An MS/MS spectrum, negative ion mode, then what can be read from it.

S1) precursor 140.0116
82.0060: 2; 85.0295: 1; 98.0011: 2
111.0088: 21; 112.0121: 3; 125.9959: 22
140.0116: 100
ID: Precursor loses C2H2O to 98.0011. By mass alone: 111.0088 C5H3O3-. CE 27.5.

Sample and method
Study organism: Toxicodendron succedaneum
Mass spectrometer: Q Exactive
Title: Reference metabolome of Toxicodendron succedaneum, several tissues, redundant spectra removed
